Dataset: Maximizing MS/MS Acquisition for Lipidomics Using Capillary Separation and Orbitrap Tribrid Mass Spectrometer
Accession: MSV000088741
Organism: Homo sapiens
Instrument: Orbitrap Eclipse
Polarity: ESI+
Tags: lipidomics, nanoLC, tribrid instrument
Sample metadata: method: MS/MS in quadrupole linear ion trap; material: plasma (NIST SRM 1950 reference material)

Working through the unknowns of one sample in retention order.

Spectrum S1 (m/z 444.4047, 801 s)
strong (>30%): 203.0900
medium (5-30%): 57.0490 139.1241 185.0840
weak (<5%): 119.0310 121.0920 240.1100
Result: Composition C26H54NO4+; not identified further. This scan alone may not settle the call. Much of the strong signal is not assigned to this ion.

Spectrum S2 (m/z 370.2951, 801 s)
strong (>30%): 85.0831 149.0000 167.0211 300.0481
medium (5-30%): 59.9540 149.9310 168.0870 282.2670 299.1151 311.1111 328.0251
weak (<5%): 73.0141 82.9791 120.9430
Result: Composition C21H40NO4+; not identified further. This scan alone may not settle the call. Much of the strong signal is not assigned to this ion.

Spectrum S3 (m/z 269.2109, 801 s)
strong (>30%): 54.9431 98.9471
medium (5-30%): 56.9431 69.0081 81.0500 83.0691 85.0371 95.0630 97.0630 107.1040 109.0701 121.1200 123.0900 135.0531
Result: Composition C16H29O3+; not identified further. This scan alone may not settle the call. Much of the strong signal is not assigned to this ion.

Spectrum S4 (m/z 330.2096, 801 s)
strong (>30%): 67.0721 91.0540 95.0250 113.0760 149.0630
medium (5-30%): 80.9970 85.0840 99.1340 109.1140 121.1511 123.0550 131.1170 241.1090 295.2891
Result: Unassigned.

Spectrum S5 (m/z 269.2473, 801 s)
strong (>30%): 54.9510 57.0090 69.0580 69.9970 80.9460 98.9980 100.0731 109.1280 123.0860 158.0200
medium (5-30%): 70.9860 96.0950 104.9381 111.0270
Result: No annotation.

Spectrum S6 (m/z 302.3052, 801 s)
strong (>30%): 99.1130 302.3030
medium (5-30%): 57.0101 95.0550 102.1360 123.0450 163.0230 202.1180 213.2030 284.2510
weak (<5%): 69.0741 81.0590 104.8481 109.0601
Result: Best ion formula, uncertain: C18H40NO2+.

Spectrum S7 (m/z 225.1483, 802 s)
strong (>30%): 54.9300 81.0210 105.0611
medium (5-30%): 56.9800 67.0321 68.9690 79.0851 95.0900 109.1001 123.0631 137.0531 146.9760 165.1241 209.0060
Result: Best ion formula, uncertain: C13H21O3+. The call may need more than this one scan.

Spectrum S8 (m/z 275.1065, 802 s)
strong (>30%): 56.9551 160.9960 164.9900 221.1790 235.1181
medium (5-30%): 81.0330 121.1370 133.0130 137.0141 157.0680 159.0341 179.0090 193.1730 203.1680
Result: Composition C19H15O2+; not identified further. This scan alone may not settle the call. Much of the strong signal is not assigned to this ion.

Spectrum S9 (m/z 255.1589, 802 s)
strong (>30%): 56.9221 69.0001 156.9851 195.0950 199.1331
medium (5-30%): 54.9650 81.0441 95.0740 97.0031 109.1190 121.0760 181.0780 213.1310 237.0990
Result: Unassigned.

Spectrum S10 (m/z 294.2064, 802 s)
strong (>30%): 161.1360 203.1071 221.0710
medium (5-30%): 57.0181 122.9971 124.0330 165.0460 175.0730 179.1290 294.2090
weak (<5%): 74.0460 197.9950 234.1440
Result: Best ion formula, uncertain: C17H28NO3+. Much of the strong signal is not assigned to this ion.

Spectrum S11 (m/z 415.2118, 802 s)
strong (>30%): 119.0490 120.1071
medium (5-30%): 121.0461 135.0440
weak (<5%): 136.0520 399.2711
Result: Best ion formula, uncertain: C24H31O6+.
Peaks: m/z 135.0440 C8H7O2+; m/z 119.0490 C8H7O+
Candidates for C24H30O6 [M+H]+, with the chance of each: Cc1cccc(C(=O)OOC(C)(C)CCC(C)(C)OOC(=O)c2cccc(C)c2)c1 11%; not listed 89%

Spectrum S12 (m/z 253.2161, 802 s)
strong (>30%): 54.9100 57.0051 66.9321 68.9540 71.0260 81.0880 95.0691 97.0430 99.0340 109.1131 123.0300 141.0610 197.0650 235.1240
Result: Best ion formula, uncertain: C16H29O2+. Much of the strong signal is not assigned to this ion.

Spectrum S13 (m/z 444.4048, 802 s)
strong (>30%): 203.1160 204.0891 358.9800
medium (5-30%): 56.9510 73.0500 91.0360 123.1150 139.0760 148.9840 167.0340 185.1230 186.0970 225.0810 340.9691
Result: Composition C26H54NO4+; not identified further. This scan alone may not settle the call. Much of the strong signal is not assigned to this ion.

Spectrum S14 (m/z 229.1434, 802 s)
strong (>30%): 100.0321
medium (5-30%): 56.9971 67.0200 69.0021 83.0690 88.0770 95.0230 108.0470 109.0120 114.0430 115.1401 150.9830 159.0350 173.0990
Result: Best ion formula, uncertain: C12H21O4+. Another ion of the same compound would help confirm this.

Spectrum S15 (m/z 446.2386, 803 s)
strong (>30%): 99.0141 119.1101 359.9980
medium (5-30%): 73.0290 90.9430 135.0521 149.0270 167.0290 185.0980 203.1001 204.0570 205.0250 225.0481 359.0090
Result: Best ion formula, uncertain: C21H36NO9+. This scan alone may not settle the call. Much of the strong signal is not assigned to this ion.

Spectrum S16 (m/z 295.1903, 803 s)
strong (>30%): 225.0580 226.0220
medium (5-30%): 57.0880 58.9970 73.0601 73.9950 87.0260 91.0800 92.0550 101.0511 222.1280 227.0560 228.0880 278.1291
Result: Best ion formula, uncertain: C17H27O4+. Much of the strong signal is not assigned to this ion.

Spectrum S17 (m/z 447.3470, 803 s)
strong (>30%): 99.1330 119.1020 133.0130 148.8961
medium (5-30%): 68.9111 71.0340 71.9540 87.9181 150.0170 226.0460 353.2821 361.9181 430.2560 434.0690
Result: Best ion formula, uncertain: C28H47O4+. Much of the strong signal is not assigned to this ion.

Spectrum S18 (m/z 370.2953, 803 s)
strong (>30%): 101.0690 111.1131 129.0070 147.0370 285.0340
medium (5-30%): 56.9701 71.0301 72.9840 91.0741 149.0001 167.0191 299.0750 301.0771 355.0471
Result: Best ion formula, uncertain: C21H40NO4+. Much of the strong signal is not assigned to this ion.

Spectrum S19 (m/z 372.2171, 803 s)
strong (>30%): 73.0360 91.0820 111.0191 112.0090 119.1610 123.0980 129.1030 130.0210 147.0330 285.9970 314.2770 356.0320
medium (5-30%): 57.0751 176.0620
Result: Unassigned.

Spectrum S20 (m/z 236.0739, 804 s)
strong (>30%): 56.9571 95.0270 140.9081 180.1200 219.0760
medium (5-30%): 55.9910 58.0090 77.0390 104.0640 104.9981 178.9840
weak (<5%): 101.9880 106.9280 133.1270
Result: Composition C12H14NO2S+; not identified further. This scan alone may not settle the call. Much of the strong signal is not assigned to this ion.

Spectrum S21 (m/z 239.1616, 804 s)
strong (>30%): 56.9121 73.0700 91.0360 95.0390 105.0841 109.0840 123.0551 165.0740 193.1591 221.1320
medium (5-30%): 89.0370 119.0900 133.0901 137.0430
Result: Not annotated.

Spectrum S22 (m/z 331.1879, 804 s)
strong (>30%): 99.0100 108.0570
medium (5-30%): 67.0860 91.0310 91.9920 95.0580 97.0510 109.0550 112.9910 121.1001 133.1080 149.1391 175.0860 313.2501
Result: Best ion formula, uncertain: C18H28NaO4+. This scan alone may not settle the call.

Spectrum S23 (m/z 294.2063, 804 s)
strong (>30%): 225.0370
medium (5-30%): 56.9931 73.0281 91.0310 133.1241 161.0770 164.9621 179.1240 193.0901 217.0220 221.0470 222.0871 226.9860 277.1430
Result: Best ion formula, uncertain: C17H28NO3+. Much of the strong signal is not assigned to this ion.

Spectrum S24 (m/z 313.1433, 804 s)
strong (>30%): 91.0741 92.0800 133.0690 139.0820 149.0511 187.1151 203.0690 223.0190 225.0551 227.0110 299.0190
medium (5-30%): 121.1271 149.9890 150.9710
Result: Ion C19H21O4+, likely [M+H]+ of C19H20O4; structure open. Much of the strong signal is not assigned to this ion.

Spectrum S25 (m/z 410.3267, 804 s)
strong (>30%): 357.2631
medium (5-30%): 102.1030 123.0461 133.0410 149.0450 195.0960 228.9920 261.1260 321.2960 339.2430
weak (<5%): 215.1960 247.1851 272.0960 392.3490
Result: Best ion formula, uncertain: C24H44NO4+. This scan alone may not settle the call.

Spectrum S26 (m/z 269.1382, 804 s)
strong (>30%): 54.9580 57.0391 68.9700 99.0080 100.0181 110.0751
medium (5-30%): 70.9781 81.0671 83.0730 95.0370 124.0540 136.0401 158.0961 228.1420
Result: Best ion formula, uncertain: C14H21O5+. Much of the strong signal is not assigned to this ion.

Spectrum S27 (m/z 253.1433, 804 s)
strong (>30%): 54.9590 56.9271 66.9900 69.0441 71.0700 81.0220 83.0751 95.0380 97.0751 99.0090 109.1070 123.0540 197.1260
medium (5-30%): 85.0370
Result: Unknown.

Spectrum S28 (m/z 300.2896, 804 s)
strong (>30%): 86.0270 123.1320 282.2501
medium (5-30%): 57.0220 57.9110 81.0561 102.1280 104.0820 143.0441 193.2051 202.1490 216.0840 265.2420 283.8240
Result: Best ion formula, uncertain: C18H38NO2+.

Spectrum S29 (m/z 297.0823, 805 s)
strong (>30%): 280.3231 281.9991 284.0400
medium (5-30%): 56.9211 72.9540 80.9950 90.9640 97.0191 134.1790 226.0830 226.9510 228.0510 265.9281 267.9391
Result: No confident match or formula.
